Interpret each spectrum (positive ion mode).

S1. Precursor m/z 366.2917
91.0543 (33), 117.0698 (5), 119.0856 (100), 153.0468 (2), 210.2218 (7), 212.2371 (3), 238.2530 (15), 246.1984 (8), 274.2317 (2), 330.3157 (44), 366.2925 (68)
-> Likely formula C23H40ClN ([M+H]+, ion C23H41ClN+). (p = 0.70). Elutes at 5.9 min.
Fragment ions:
  366.2925 C23H41ClN+ (precursor)
  330.3157 C23H40N+ (HCl lost)
  246.1984 C14H29ClN+ (C9H12 lost)
  238.2530 C16H32N+ (C7H9Cl lost)
  210.2218 C14H28N+ (C9H13Cl lost)
  119.0856 C9H11+
  117.0698 C9H9+
  91.0543 C7H7+

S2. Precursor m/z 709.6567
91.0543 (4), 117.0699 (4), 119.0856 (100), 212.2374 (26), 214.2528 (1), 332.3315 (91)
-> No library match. Ranked ion formulas (unconfirmed): C42H85N4O4+, score 0.16. By mass alone: 119.0856 C9H11+. Elutes at 5.9 min.

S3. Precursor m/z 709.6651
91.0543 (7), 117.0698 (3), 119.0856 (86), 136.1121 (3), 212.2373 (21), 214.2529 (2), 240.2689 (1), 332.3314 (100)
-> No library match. Ranked ion formulas (unconfirmed): C44H89N2O2S+, score 0.47. By mass alone: 119.0856 C9H11+, 91.0543 C7H7+. Elutes at 5.9 min.

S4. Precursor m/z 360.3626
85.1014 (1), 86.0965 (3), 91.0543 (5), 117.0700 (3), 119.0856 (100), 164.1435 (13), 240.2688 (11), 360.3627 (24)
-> Tentatively (4-ethylphenyl)methyl-dimethyl-tetradecylazanium, CCCCCCCCCCCCCC[N+](C)(C)Cc1ccc(CC)cc1 or a related isomer (C25H46N, [M]+). (p = 0.61). Elutes at 6.4 min.
Fragment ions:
  360.3627 C25H46N+ (precursor)
  240.2688 C16H34N+ (C9H12 lost)
  164.1435 C11H18N+ (C14H28 lost)
  119.0856 C9H11+
  91.0543 C7H7+
Chance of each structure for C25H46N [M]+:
  (4-ethylphenyl)methyl-dimethyl-tetradecylazanium, CCCCCCCCCCCCCC[N+](C)(C)Cc1ccc(CC)cc1: 0.61
  not listed: 0.39

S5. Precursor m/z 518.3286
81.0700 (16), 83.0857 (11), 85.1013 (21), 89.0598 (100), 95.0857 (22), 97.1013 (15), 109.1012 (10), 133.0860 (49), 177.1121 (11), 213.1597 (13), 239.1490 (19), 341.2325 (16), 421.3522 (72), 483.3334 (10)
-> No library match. No formula scored well. By mass alone: 133.0860 C6H13O3+, 109.1012 C8H13+, 97.1013 C7H13+, 95.0857 C7H11+, 89.0598 C4H9O2+, 85.1013 C6H13+, 83.0857 C6H11+, 81.0700 C6H9+. Elutes at 6.5 min.

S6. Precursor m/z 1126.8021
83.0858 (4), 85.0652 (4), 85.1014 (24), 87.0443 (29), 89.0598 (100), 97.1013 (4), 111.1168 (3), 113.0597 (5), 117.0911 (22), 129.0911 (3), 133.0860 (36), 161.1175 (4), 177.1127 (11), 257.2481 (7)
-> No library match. No formula scored well. By mass alone: 133.0860 C6H13O3+, 117.0911 C6H13O2+, 89.0598 C4H9O2+, 87.0443 C4H7O2+, 85.1014 C6H13+. Elutes at 6.9 min.

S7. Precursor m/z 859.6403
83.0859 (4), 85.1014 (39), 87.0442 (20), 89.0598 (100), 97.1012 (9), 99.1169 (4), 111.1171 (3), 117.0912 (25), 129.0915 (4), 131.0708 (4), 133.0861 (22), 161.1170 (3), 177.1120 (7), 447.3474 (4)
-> Ion formula probably C44H91O15+. Another ion of the same compound would help confirm this. (p = 0.62). Elutes at 7.3 min.
Fragment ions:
  177.1120 C8H17O4+
  133.0861 C6H13O3+
  129.0915 C7H13O2+
  117.0912 C6H13O2+
  99.1169 C7H15+
  97.1012 C7H13+
  89.0598 C4H9O2+
  87.0442 C4H7O2+
  85.1014 C6H13+

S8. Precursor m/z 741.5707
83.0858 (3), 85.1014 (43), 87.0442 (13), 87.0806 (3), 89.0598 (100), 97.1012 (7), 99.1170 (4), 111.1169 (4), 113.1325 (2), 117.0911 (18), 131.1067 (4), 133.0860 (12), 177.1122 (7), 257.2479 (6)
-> Likely formula C39H80O12 ([M+H]+, ion C39H81O12+). (p = 0.89). Elutes at 7.7 min.
Fragment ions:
  257.2479 C16H33O2+
  177.1122 C8H17O4+
  133.0860 C6H13O3+
  117.0911 C6H13O2+
  111.1169 C8H15+
  99.1170 C7H15+
  97.1012 C7H13+
  89.0598 C4H9O2+
  87.0442 C4H7O2+
  85.1014 C6H13+
Chance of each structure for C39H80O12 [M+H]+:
  CCCCCCCCCCCCOCCOCCOCCOCCOCCOCCOCCOCCOCCOCCOCCOCC(C)CC: 0.15
  CCCCCCCCCCCCOCCOCCOCCOCCOCCOCCOCCOCCOCCOCCOCCOCCCCC: 0.12
  CCCCCCCCCCCCOCC(C)OCC(C)OCC(C)OCC(C)OCC(C)OCCOCCOCCOCCOCCOCCO: 0.05
  not listed: 0.68

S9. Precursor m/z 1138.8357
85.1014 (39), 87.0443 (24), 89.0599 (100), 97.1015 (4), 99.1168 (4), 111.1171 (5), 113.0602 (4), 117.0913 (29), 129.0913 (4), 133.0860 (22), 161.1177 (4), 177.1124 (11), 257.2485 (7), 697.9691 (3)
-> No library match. No formula scored well. By mass alone: 133.0860 C6H13O3+, 117.0913 C6H13O2+, 111.1171 C8H15+, 89.0599 C4H9O2+, 87.0443 C4H7O2+, 85.1014 C6H13+. Elutes at 7.7 min.

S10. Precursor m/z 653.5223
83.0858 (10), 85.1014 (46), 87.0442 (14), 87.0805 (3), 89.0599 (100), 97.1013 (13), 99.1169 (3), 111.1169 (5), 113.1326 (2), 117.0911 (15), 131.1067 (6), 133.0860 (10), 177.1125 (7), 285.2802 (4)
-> Ion formula probably C35H73O10+. (p = 0.68). Elutes at 7.9 min.
Fragment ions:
  131.1067 C7H15O2+
  117.0911 C6H13O2+
  111.1169 C8H15+
  97.1013 C7H13+
  87.0442 C4H7O2+
  85.1014 C6H13+
  83.0858 C6H11+

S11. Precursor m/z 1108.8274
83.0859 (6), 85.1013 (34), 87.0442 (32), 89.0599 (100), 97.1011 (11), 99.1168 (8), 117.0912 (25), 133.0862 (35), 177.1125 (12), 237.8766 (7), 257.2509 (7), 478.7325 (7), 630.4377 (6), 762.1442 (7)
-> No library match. No formula scored well. By mass alone: 133.0862 C6H13O3+, 117.0912 C6H13O2+, 99.1168 C7H15+, 97.1011 C7H13+, 89.0599 C4H9O2+, 87.0442 C4H7O2+, 85.1013 C6H13+, 83.0859 C6H11+. Elutes at 8.0 min.

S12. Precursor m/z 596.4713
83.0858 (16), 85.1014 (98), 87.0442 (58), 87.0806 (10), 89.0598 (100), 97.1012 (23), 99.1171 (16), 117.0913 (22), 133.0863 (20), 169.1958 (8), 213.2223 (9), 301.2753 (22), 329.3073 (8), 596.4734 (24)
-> Tentatively C=CCOCCOCCOCCOCCOCCOCCOCCOCCOCCCCCCCCCCCC or a related isomer (C31H62O9, [M+NH4]+). (p = 0.51). Elutes at 8.0 min.
Fragment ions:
  596.4734 C31H66NO9+ (precursor)
  213.2223 C14H29O+
  169.1958 C12H25+
  117.0913 C6H13O2+
  99.1171 C7H15+
  97.1012 C7H13+
  87.0806 C5H11O+
  87.0442 C4H7O2+
  85.1014 C6H13+
  83.0858 C6H11+
Chance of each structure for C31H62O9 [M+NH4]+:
  C=CCOCCOCCOCCOCCOCCOCCOCCOCCOCCCCCCCCCCCC: 0.30
  CCCCCCCCCCCCOCCOCCOCCOCCOCCOCCOCCOC1CCCCO1: 0.03
  not listed: 0.67

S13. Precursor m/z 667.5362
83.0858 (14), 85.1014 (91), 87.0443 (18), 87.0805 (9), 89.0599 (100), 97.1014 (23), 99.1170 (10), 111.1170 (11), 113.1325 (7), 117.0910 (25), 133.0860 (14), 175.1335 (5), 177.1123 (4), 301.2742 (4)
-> Likely formula C36H74O10 ([M+H]+, ion C36H75O10+). Likely class: Organooxygen compounds. (p = 0.98). Elutes at 8.1 min.
Fragment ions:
  301.2742 C18H37O3+
  175.1335 C9H19O3+
  117.0910 C6H13O2+
  113.1325 C8H17+
  111.1170 C8H15+
  99.1170 C7H15+
  97.1014 C7H13+
  87.0805 C5H11O+
  87.0443 C4H7O2+
  85.1014 C6H13+
  83.0858 C6H11+
Chance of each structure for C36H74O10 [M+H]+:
  CCCCCCCCCCCCOCC(C)OCC(C)OCC(C)OCC(C)OCC(C)OCC(C)OCCOCCOCCO: 0.07
  CCCCCCCCCCCCOCCOCCOCCOCCOCCOCCOCCOCCOCCOCCCCCC: 0.04
  CCCCCCCCCCCCOCCOCCOCCOC(C)COC(C)COC(C)COC(C)COC(C)COC(C)CO: 0.04
  not listed: 0.85

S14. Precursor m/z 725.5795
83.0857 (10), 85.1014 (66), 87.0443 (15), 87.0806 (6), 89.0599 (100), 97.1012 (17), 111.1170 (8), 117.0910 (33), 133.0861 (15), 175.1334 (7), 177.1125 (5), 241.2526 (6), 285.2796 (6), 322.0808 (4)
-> Ion formula probably C39H81O11+. Another ion of the same compound would help confirm this. (p = 0.54). Elutes at 8.3 min.
Fragment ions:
  285.2796 C18H37O2+
  241.2526 C16H33O+
  175.1334 C9H19O3+
  117.0910 C6H13O2+
  111.1170 C8H15+
  97.1012 C7H13+
  87.0806 C5H11O+
  87.0443 C4H7O2+
  85.1014 C6H13+
  83.0857 C6H11+

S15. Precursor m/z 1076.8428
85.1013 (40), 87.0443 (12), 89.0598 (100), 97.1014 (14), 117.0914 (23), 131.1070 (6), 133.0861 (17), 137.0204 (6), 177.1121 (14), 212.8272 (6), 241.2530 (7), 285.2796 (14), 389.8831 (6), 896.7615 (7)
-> Likely formula C56H114O17 ([M+NH4]+, ion C56H118NO17+). (p = 0.83). Elutes at 8.9 min.
Fragment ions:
  285.2796 C18H37O2+
  241.2530 C16H33O+
  177.1121 C8H17O4+
  133.0861 C6H13O3+
  131.1070 C7H15O2+
  117.0914 C6H13O2+
  97.1014 C7H13+
  89.0598 C4H9O2+
  87.0443 C4H7O2+
  85.1013 C6H13+

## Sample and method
Organism listed for the study: Homo sapiens
MS platform: Q Exactive
Preparation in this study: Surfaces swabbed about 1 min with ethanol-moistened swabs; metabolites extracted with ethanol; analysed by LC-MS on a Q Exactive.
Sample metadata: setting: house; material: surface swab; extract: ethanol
Title: Homechem LCMS data
